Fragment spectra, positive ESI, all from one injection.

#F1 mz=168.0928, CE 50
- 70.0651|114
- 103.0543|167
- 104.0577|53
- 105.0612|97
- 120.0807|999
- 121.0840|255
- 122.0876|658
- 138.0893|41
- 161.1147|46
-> Likely Phenylalanine, NC(Cc1ccccc1)C(=O)O (C9H11NO2, [M+H]+). The selected precursor is its M+2 isotope peak. RT = 4.9 min

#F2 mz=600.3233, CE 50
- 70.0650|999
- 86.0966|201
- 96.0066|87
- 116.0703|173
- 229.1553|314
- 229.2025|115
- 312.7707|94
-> Ion formula probably C27H46N5O10+. RT = 4.8 min.
Peak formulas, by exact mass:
- 229.2025 C11H25N4O+
- 229.1553 C11H21N2O3+
- 116.0703 C5H10NO2+
- 86.0966 C5H12N+
- 70.0650 C4H8N+

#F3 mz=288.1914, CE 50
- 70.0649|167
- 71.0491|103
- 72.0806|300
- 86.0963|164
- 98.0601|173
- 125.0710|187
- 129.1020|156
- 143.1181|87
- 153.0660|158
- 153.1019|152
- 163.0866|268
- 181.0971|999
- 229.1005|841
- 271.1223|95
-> Small ions: 153.1019 C8H13N2O+, 143.1181 C7H15N2O+, 129.1020 C6H13N2O+, 125.0710 C6H9N2O+, 98.0601 C5H8NO+, 86.0963 C5H12N+, 72.0806 C4H10N+, 71.0491 C4H7O+, 70.0649 C4H8N+. Commonly read as 86.0963 (leucine or isoleucine immonium), 70.0649 (proline immonium), though other structures fit. The spectrum may be mixed. RT = 4.8 min

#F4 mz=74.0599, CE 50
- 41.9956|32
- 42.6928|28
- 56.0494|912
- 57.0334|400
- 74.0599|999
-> Likely formula C3H7NO ([M+H]+, ion C3H8NO+). RT = 5.0 min.
Chance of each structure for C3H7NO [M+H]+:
- 0.35 Propanamide, CCC(N)=O
- 0.11 2-aminoprop-2-en-1-ol, C=C(N)CO
- 0.09 Aminoacetone, CC(=O)CN
- 0.08 N-Methylacetamide, CNC(C)=O
- 0.37 other
Peak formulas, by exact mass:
- 74.0599 C3H8NO+ (precursor)
- 57.0334 C3H5O+
- 56.0494 C3H6N+

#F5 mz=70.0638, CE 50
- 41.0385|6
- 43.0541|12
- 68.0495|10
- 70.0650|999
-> Ion formula probably C4H8N+. RT = 4.9 min.
Peak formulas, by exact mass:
- 70.0650 C4H8N+ (precursor)
- 43.0541 C3H7+
- 41.0385 C3H5+

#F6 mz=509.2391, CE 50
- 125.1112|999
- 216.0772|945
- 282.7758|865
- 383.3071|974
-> Ion formula probably C27H33N4O6+. Some main peaks are unassigned, so the spectrum may be mixed. RT = 4.8 min

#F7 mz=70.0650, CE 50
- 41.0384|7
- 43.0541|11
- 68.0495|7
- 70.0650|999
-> The ion is C4H8N+. May be an in-source fragment. RT = 4.9 min.
Peak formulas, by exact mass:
- 70.0650 C4H8N+ (precursor)
- 43.0541 C3H7+
- 41.0384 C3H5+

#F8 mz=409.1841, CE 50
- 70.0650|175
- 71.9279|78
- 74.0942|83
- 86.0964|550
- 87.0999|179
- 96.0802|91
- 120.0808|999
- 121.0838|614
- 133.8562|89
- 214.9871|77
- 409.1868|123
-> Likely formula C17H30N4O5 ([M+K]+, ion C17H30KN4O5+). Likely class: Polypeptides. This ion alone may not settle the call. RT = 5.0 min.
Peak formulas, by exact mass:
- 409.1868 C17H30KN4O5+ (precursor)
- 120.0808 C8H10N+
- 96.0802 C6H10N+
- 86.0964 C5H12N+
- 70.0650 C4H8N+

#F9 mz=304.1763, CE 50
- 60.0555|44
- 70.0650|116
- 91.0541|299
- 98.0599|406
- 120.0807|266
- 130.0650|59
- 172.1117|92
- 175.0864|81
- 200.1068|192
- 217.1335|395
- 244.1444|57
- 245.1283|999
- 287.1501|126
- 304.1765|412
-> [M+H]+ of C15H21N5O2; probably N=C(N)NCCCC1NC(=O)C(Cc2ccccc2)NC1=O or a near isomer. Likely class: Carboxylic acids and derivatives. RT = 4.8 min.
Chance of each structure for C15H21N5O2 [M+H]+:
- 0.77 N=C(N)NCCCC1NC(=O)C(Cc2ccccc2)NC1=O
- 0.23 other
Peak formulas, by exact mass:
- 304.1765 C15H22N5O2+ (precursor)
- 287.1501 C15H19N4O2+
- 245.1283 C14H17N2O2+
- 244.1444 C14H18N3O+
- 217.1335 C13H17N2O+
- 200.1068 C13H14NO+
- 175.0864 C10H11N2O+
- 172.1117 C12H14N+
- 130.0650 C9H8N+
- 120.0807 C8H10N+
- 98.0599 C5H8NO+
- 91.0541 C7H7+
- 70.0650 C4H8N+

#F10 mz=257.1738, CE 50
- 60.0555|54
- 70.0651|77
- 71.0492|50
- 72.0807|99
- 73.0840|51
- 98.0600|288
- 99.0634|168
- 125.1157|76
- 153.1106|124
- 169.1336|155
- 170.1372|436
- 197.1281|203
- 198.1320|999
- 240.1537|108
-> Small ions: 72.0807 C4H10N+, 70.0651 C4H8N+. The spectrum may be mixed. RT = 5.0 min

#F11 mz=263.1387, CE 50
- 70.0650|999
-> Likely formula C14H18N2O3 ([M+H]+, ion C14H19N2O3+). This scan alone may not settle the call. RT = 5.0 min.
Chance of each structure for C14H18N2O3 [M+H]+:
- 0.24 Prolylyphenylalanine, O=C(O)C(Cc1ccccc1)NC(=O)C1CCCN1
- 0.76 other
Peak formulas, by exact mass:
- 70.0650 C4H8N+

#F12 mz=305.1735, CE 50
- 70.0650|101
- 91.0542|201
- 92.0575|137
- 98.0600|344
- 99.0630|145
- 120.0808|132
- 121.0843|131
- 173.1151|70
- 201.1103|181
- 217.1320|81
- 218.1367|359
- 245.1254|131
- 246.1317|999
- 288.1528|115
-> Small ions: 120.0808 C8H10N+, 98.0600 C5H8NO+, 91.0542 C7H7+, 70.0650 C4H8N+. Commonly read as 91.0542 (benzyl or tropylium), though other structures fit. The spectrum may be mixed. RT = 4.9 min

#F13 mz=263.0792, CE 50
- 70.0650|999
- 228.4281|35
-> The ion is C11H16KN2O3+. This ion alone may not settle the call. The spectrum may be mixed. RT = 4.8 min.
Peak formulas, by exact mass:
- 70.0650 C4H8N+

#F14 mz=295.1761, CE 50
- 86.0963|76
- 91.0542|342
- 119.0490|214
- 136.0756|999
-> Ion formula probably C14H23N4O3+. The spectrum may be mixed. RT = 4.8 min.
Peak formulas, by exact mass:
- 136.0756 C8H10NO+
- 119.0490 C8H7O+
- 91.0542 C7H7+
- 86.0963 C5H12N+

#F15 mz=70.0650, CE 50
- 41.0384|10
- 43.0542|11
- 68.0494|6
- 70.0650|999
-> The ion is C4H8N+. RT = 4.9 min.
Peak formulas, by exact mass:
- 70.0650 C4H8N+ (precursor)
- 43.0542 C3H7+
- 41.0384 C3H5+

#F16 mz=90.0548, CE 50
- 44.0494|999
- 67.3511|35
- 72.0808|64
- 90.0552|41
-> The ion is C3H8NO2+. Likely class: Carboxylic acids and derivatives. May be an in-source fragment. RT = 4.8 min.
Peak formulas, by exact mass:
- 90.0552 C3H8NO2+ (precursor)
- 44.0494 C2H6N+

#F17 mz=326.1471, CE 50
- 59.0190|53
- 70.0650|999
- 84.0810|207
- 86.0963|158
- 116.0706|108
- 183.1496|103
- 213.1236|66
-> Ion formula probably C13H25KN3O4+. This ion alone may not settle the call. RT = 4.9 min.
Peak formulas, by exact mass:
- 213.1236 C10H17N2O3+
- 183.1496 C10H19N2O+
- 116.0706 C5H10NO2+
- 86.0963 C5H12N+
- 84.0810 C5H10N+
- 70.0650 C4H8N+

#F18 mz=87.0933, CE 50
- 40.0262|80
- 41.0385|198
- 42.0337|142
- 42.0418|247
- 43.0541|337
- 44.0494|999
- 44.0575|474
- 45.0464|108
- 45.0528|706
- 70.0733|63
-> Possibly a dimer of the ion at 44.0494. Small ions: 44.0494 C2H6N+, 43.0541 C3H7+, 42.0337 C2H4N+, 41.0385 C3H5+. The spectrum may be mixed. RT = 5.0 min

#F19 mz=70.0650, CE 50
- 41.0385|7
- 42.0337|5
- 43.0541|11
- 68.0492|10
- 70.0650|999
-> Likely formula C4H7N ([M+H]+, ion C4H8N+). RT = 4.8 min.
Chance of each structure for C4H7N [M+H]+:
- 0.21 1-Pyrroline, C1=NCCC1
- 0.79 other
Peak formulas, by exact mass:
- 70.0650 C4H8N+ (precursor)
- 43.0541 C3H7+
- 42.0337 C2H4N+
- 41.0385 C3H5+

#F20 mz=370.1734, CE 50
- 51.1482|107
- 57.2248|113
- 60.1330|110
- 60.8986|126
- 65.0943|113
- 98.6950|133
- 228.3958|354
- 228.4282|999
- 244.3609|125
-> The ion is C15H29KN3O5+. This ion alone may not settle the call. Some main peaks are unassigned, so the spectrum may be mixed. RT = 4.8 min

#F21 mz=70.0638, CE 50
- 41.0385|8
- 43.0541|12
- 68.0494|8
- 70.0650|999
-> Ion formula probably C4H8N+. RT = 4.8 min.
Peak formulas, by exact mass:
- 70.0650 C4H8N+ (precursor)
- 43.0541 C3H7+
- 41.0385 C3H5+

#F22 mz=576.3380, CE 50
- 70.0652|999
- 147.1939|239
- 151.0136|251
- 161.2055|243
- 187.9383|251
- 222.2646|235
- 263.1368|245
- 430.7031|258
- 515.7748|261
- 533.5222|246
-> Ion formula probably C29H46N5O7+. This scan alone may not settle the call. Some main peaks are unassigned, so the spectrum may be mixed. RT = 4.9 min

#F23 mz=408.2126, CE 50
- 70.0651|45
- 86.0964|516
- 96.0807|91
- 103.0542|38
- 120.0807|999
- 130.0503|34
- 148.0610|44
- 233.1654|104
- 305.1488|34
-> Likely formula C20H29N3O6 ([M+H]+, ion C20H30N3O6+). Likely class: Polypeptides. RT = 5.0 min.
Chance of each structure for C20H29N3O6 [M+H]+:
- 0.28 Leu-Phe-Glu, CC(C)CC(N)C(=O)NC(Cc1ccccc1)C(=O)NC(CCC(=O)O)C(=O)O
- 0.17 Ile-Phe-Glu, CCC(C)C(N)C(=O)NC(Cc1ccccc1)C(=O)NC(CCC(=O)O)C(=O)O
- 0.55 other
Peak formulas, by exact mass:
- 233.1654 C14H21N2O+
- 148.0610 C5H10NO4+
- 120.0807 C8H10N+
- 96.0807 C6H10N+
- 86.0964 C5H12N+
- 70.0651 C4H8N+

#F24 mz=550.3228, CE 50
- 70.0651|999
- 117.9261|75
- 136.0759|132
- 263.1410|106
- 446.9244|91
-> Small ions: 136.0759 C8H10NO+, 70.0651 C4H8N+. Commonly read as 70.0651 (proline immonium), though other structures fit. RT = 4.9 min

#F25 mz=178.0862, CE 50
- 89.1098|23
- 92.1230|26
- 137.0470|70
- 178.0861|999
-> Likely formula C10H11NO2 ([M+H]+, ion C10H12NO2+). RT = 4.8 min.
Peak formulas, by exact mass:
- 178.0861 C10H12NO2+ (precursor)
- 137.0470 C7H7NO2+•

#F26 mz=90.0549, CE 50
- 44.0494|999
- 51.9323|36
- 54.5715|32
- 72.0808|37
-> The ion is C3H8NO2+. May be an in-source fragment. RT = 4.9 min.
Peak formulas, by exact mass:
- 44.0494 C2H6N+

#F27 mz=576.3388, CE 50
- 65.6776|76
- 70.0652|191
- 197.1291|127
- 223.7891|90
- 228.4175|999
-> Ion formula probably C29H46N5O7+. This ion alone may not settle the call. Some main peaks are unassigned, so the spectrum may be mixed. RT = 5.0 min

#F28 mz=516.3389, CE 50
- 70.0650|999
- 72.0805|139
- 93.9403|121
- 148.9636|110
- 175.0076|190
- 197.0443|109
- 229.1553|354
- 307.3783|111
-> Small ions: 72.0805 C4H10N+, 70.0650 C4H8N+. Commonly read as 70.0650 (proline immonium), though other structures fit. RT = 4.8 min

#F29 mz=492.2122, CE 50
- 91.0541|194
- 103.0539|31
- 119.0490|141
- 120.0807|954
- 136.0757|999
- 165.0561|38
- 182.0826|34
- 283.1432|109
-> Tentatively Phe-Tyr-Tyr, NC(Cc1ccccc1)C(=O)NC(Cc1ccc(O)cc1)C(=O)NC(Cc1ccc(O)cc1)C(=O)O or a related isomer (C27H29N3O6, [M+H]+). RT = 5.0 min.
Chance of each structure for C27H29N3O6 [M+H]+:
- 0.26 Tyr-Phe-Tyr, NC(Cc1ccc(O)cc1)C(=O)NC(Cc1ccccc1)C(=O)NC(Cc1ccc(O)cc1)C(=O)O
- 0.19 Phe-Tyr-Tyr, NC(Cc1ccccc1)C(=O)NC(Cc1ccc(O)cc1)C(=O)NC(Cc1ccc(O)cc1)C(=O)O
- 0.55 other
Peak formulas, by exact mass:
- 283.1432 C17H19N2O2+
- 136.0757 C8H10NO+
- 120.0807 C8H10N+
- 119.0490 C8H7O+
- 91.0541 C7H7+

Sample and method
Sample origin: Escherichia coli
Mass spectrometer: Thermo Orbitrap Exploris 240
Time: 2 h
Material: culture supernatant
Strain: clinical isolate
Dose: 4x MIC
Project: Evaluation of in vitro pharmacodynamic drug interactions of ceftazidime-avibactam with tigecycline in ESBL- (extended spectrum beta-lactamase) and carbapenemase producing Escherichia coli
